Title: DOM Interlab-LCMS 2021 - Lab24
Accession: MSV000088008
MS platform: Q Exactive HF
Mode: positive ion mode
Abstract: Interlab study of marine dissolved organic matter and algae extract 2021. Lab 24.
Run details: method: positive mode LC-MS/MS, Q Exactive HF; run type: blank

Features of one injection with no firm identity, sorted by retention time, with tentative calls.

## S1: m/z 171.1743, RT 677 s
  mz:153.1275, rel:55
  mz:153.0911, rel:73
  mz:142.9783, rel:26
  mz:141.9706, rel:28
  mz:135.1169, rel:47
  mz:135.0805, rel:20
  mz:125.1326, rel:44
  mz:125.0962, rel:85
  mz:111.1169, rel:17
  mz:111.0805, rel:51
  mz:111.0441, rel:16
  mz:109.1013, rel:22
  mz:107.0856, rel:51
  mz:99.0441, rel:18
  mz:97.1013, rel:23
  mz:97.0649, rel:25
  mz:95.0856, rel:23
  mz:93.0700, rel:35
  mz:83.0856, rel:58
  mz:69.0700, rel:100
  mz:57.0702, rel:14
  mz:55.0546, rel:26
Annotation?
Ion C11H23O+, likely [M+H]+ of C11H22O; structure open. Much of the strong signal is not assigned to this ion.

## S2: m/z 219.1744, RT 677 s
  mz:219.1746, rel:100, ion:precursor
  mz:215.2312, rel:10
  mz:203.1432, rel:10, ion:C14H19O+ (loss of CH4)
  mz:201.1643, rel:4, ion:C15H21+ (loss of H2O)
  mz:201.1484, rel:3
  mz:201.1277, rel:4
  mz:177.0339, rel:5
  mz:175.1484, rel:2, ion:C13H19+ (loss of C2H4O)
  mz:163.1120, rel:3, ion:C11H15O+ (loss of C4H8)
  mz:159.1168, rel:2, ion:C12H15+ (loss of C3H8O)
  mz:147.1172, rel:2, ion:C11H15+ (loss of C4H8O)
  mz:145.1013, rel:3, ion:C11H13+ (loss of C4H10O)
  mz:141.0008, rel:3
  mz:135.0807, rel:2, ion:C9H11O+ (loss of C6H12)
  mz:131.0857, rel:2, ion:C10H11+ (loss of C5H12O)
  mz:127.1119, rel:4, ion:C8H15O+ (loss of C7H8)
  mz:119.0856, rel:3, ion:C9H11+
  mz:109.1013, rel:3, ion:C8H13+
  mz:101.0599, rel:14
  mz:87.0441, rel:3
  mz:59.0495, rel:2, ion:C3H7O+
  mz:57.0702, rel:5, ion:C4H9+
Best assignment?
Composition C15H23O+; not identified further.
Ranked candidates for C15H22O [M+H]+: Solavetivone, C=C(C)C1CCC2(C1)C(C)=CC(=O)CC2C 0.21; .beta.-(Z)-Elemenone, C=CC1(C)CC(=O)C(=C(C)C)CC1C(=C)C 0.04; other 0.75

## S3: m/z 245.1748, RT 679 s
  mz:227.0163, rel:7
  mz:219.9411, rel:9
  mz:173.9294, rel:5
  mz:171.1018, rel:13, ion:C9H15O3+ (loss of C4H10O)
  mz:157.1015, rel:6, ion:C12H13+ (loss of CH12O4)
  mz:133.0498, rel:26, ion:C5H9O4+
  mz:119.0856, rel:5, ion:C9H11+
  mz:115.0391, rel:100, ion:C5H7O3+
  mz:112.8870, rel:5
  mz:101.0595, rel:5, ion:C5H9O2+
  mz:99.0444, rel:6, ion:C5H7O2+
  mz:97.1055, rel:5
  mz:97.1016, rel:4, ion:C7H13+
  mz:87.0441, rel:28, ion:C4H7O2+
  mz:81.0188, rel:5, ion:CH5O4+
  mz:61.0059, rel:5
  mz:57.0702, rel:15, ion:C4H9+
Identity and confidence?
Ion C13H25O4+, likely [M+H]+ of C13H24O4; structure open. Class: Fatty Acyls.

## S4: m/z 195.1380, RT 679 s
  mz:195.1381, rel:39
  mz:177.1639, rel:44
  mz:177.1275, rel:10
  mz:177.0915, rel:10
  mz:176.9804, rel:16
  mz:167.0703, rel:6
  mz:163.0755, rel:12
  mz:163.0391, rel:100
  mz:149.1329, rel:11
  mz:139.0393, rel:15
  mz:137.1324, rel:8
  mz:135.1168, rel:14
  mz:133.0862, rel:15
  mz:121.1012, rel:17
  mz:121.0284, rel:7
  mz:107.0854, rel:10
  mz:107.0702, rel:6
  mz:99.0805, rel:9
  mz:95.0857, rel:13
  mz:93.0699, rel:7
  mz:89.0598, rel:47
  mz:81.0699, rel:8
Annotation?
Ion C12H19O2+, likely [M+H]+ of C12H18O2; structure open.

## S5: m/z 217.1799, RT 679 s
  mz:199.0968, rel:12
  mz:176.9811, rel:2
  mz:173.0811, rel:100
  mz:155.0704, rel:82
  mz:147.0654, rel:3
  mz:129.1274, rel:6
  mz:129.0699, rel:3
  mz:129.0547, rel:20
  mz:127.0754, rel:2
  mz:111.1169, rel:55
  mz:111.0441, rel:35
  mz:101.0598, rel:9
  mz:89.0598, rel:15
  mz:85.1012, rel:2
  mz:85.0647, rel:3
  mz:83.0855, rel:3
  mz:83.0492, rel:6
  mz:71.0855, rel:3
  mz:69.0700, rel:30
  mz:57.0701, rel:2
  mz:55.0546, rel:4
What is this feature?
Ion C12H25O3+, likely [M+H]+ of C12H24O3; structure open.

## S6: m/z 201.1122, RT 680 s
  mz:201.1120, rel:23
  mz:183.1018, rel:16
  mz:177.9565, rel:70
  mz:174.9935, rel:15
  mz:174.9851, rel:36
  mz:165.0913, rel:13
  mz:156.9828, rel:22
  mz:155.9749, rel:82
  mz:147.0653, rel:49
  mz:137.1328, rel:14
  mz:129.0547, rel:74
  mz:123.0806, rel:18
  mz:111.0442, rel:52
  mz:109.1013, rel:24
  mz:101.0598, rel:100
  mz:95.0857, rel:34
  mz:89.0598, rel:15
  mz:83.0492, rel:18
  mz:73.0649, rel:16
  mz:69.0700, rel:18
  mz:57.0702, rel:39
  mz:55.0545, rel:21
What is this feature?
Possibly a dimer of the ion at 101.0598. Precursor loses H2O to 183.1018, 2 H2O to 165.0913, C5H8O4 to 69.0700, C6H10O4 to 55.0545. By mass alone: 147.0653 C6H11O4+, 129.0547 C6H9O3+, 123.0806 C8H11O+, 111.0442 C6H7O2+, 109.1013 C8H13+, 101.0598 C5H9O2+, 95.0857 C7H11+, 89.0598 C4H9O2+, 83.0492 C5H7O+, 73.0649 C4H9O+, 69.0700 C5H9+, 57.0702 C4H9+, 55.0545 C4H7+.

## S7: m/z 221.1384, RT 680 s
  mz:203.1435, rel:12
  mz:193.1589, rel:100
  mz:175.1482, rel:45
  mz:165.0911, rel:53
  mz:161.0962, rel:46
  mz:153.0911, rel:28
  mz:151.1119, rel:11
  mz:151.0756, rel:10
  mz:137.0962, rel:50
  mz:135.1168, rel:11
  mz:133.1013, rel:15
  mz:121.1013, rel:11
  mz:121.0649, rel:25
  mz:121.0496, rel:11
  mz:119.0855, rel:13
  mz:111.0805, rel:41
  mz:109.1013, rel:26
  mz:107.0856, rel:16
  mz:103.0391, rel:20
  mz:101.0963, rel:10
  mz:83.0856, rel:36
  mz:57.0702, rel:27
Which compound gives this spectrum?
By mass alone: 121.0496 C4H9O4+, 103.0391 C4H7O3+, 101.0963 C6H13O+, 83.0856 C6H11+, 57.0702 C4H9+.

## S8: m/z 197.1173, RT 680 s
  mz:197.1172, rel:41, ion:precursor
  mz:179.1795, rel:21
  mz:179.1432, rel:38
  mz:179.1067, rel:38, ion:C11H15O2+ (loss of H2O)
  mz:161.1325, rel:31
  mz:151.1483, rel:44
  mz:151.1118, rel:21, ion:C10H15O+ (loss of CH2O2)
  mz:141.0911, rel:100, ion:C8H13O2+ (loss of C3H4O)
  mz:139.0754, rel:23, ion:C8H11O2+ (loss of C3H6O)
  mz:137.1327, rel:37
  mz:137.0962, rel:36, ion:C9H13O+ (loss of C2H4O2)
  mz:123.1170, rel:43, ion:C9H15+ (loss of C2H2O3)
  mz:123.0805, rel:42, ion:C8H11O+ (loss of C3H6O2)
  mz:121.1012, rel:28, ion:C9H13+ (loss of C2H4O3)
  mz:109.1013, rel:80, ion:C8H13+ (loss of C3H4O3)
  mz:107.0855, rel:20, ion:C8H11+ (loss of C3H6O3)
  mz:105.0335, rel:23, ion:C7H5O+ (loss of C4H12O2)
  mz:99.0804, rel:20, ion:C6H11O+ (loss of C5H6O2)
  mz:95.0856, rel:74, ion:C7H11+
  mz:83.0855, rel:21, ion:C6H11+
  mz:81.0699, rel:38, ion:C6H9+
  mz:57.0702, rel:55, ion:C4H9+
Annotation?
Ion C11H17O3+, likely [M+H]+ of C11H16O3; structure open.
